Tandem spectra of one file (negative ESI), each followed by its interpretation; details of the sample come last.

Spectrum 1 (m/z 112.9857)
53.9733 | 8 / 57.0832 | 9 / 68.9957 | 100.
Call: Tentatively Trifluoroacetic acid, O=C(O)C(F)(F)F (C2HF3O2, [M-H]-). Likely class: Carboxylic acids and derivatives. Confidence 0.60. Retention time: 722 s. Energy setting: 40.
Peak formulas, by exact mass: 68.9957 = CF3- loss of CO2
Candidates for C2HF3O2 [M-H]-, with the chance of each: Trifluoroacetic acid, O=C(O)C(F)(F)F: 0.60; 2,2-difluoro-2-hydroxyacetyl fluoride, O=C(F)C(O)(F)F: 0.11; 3,3,4-trifluorodioxetane, FC1OOC1(F)F: 0.04; other: 0.25

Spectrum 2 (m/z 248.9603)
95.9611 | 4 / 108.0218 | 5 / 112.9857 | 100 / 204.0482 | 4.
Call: Reads as inorganic or metal-containing ion. Confidence 0.65. Retention time: 724 s. Energy setting: 40.

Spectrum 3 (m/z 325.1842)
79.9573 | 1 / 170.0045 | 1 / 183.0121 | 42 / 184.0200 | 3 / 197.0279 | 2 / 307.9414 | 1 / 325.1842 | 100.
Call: [M-H]- of C18H30O3S; a weak lead is 4-dodecan-6-ylbenzenesulfonic acid, CCCCCCC(CCCCC)c1ccc(S(=O)(=O)O)cc1 or something close to it. Likely class: Benzene and substituted derivatives. Confidence 0.52. Retention time: 722 s. Energy setting: 40.
Peak formulas, by exact mass: 183.0121 = C8H7O3S-; 197.0279 = C9H9O3S-; 325.1842 = C18H29O3S- (precursor)
Candidates for C18H30O3S [M-H]-, with the chance of each: 4-dodecan-3-ylbenzenesulfonic acid, CCCCCCCCCC(CC)c1ccc(S(=O)(=O)O)cc1: 0.30; 4-dodecan-2-ylbenzenesulfonic acid, CCCCCCCCCCC(C)c1ccc(S(=O)(=O)O)cc1: 0.09; 4-dodecan-6-ylbenzenesulfonic acid, CCCCCCC(CCCCC)c1ccc(S(=O)(=O)O)cc1: 0.03; 4-(4,6,8-trimethylnonan-3-yl)benzenesulfonic acid, CCC(c1ccc(S(=O)(=O)O)cc1)C(C)CC(C)CC(C)C: 0.03; other: 0.55

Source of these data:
Organism: Mus musculus
Acquired on: Thermo Q Exactive HF hybrid Orbitrap
Time: 2 days
Method: negative mode, BEH C18
Genotype: wild type
Treatment: cold exposure 4 C
Material: brown adipose tissue
Project: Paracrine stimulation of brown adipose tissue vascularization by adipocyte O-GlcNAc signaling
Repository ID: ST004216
